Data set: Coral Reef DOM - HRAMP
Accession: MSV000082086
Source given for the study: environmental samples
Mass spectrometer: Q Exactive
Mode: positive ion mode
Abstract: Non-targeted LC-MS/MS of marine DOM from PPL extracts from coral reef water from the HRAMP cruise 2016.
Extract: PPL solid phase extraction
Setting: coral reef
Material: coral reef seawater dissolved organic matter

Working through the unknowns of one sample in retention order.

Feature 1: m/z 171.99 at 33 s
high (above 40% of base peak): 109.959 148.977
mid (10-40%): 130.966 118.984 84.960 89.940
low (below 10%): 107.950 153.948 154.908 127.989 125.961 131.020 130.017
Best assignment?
Reads as inorganic or metal-containing ion.

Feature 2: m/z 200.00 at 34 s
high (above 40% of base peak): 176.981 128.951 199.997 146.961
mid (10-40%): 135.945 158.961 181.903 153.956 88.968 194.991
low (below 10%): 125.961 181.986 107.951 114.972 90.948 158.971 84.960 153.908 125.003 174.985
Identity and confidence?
Reads as inorganic or metal-containing ion.

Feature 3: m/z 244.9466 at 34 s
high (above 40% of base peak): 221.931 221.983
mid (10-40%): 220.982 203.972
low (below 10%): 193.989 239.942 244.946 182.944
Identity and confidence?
Reads as inorganic or metal-containing ion.

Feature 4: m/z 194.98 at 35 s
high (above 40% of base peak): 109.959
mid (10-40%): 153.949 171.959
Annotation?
Reads as inorganic or metal-containing ion.

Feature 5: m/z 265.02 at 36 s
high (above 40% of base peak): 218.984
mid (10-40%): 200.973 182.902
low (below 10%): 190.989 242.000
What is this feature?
Reads as inorganic or metal-containing ion.

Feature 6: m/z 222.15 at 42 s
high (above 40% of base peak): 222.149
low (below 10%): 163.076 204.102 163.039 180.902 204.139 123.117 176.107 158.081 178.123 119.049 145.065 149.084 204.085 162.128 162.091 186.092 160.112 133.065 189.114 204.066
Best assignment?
Low-mass fragments fit 162.128 C11H16N+, 160.112 C11H14N+, 123.117 C9H15+. No confident formula. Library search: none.

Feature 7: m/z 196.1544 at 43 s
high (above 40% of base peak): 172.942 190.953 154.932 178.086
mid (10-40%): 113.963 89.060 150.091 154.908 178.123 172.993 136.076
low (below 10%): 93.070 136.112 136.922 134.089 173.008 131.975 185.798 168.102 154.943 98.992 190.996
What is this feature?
No confident formula. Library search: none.

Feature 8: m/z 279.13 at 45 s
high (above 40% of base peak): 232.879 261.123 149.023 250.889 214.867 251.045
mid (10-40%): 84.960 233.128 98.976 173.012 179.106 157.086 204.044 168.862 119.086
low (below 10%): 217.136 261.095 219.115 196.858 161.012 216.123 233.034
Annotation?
Low-mass fragments fit 157.086 C8H13O3+, 119.086 C9H11+. No confident formula. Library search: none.

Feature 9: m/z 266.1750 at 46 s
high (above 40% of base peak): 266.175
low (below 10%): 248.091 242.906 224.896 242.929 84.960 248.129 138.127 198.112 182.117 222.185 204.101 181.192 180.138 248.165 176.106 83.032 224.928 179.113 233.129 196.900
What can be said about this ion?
Low-mass fragments fit 138.127 C9H16N+. No confident formula. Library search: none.

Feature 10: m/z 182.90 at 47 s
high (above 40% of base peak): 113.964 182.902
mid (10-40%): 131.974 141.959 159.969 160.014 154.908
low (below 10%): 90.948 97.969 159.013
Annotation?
Reads as inorganic or metal-containing ion.

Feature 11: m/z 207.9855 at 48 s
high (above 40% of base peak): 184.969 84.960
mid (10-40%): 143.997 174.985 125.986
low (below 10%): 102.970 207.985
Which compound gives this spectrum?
Reads as inorganic or metal-containing ion.

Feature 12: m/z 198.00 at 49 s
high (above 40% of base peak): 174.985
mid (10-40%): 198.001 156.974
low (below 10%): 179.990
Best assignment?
Reads as inorganic or metal-containing ion.

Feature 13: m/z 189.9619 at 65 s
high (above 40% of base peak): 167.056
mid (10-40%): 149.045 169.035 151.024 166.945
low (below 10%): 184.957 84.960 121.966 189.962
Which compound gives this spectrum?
Reads as siloxane background ion.

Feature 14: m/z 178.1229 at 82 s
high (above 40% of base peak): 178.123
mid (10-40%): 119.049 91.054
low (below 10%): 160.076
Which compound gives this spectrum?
Low-mass fragments fit 91.054 C7H7+. No confident formula. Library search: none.

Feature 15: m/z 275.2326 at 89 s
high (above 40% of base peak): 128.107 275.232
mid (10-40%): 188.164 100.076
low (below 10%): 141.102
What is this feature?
Low-mass fragments fit 128.107 C7H14NO+, 100.076 C5H10NO+. No confident formula. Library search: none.

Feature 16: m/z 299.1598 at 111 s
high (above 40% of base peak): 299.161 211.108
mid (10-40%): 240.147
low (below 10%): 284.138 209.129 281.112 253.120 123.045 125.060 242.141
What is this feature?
No confident formula. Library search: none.

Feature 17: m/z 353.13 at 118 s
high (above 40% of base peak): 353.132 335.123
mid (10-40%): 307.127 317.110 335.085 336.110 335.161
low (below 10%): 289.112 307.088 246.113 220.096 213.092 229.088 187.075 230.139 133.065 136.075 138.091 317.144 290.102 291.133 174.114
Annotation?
Low-mass fragments fit 138.091 C8H12NO+. No confident formula. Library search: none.

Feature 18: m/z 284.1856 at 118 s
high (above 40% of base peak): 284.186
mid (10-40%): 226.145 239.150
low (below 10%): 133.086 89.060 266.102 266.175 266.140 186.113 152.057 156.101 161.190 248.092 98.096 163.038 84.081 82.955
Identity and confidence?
Low-mass fragments fit 133.086 C6H13O3+, 98.096 C6H12N+, 89.060 C4H9O2+. No confident formula. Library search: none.

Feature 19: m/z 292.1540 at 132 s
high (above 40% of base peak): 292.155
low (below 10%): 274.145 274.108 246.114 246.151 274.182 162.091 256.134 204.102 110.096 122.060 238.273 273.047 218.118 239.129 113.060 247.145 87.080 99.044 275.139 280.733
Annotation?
Low-mass fragments fit 122.060 C7H8NO+, 113.060 C6H9O2+, 110.096 C7H12N+. No confident formula. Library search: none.

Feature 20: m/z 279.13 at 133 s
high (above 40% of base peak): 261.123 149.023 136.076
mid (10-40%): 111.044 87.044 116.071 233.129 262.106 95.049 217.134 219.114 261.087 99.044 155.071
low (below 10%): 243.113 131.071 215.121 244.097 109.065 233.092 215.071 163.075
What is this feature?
Low-mass fragments fit 136.076 C8H10NO+, 111.044 C6H7O2+, 87.044 C4H7O2+. No confident formula. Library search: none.

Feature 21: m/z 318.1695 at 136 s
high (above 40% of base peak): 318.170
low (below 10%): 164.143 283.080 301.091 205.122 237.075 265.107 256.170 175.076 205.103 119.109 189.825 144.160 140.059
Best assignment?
Low-mass fragments fit 164.143 C11H18N+. No confident formula. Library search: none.

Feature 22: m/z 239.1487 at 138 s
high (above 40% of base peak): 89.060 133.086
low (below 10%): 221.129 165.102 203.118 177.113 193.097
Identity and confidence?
Low-mass fragments fit 165.102 C9H13N2O+, 133.086 C6H13O3+, 89.060 C4H9O2+. No confident formula. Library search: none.
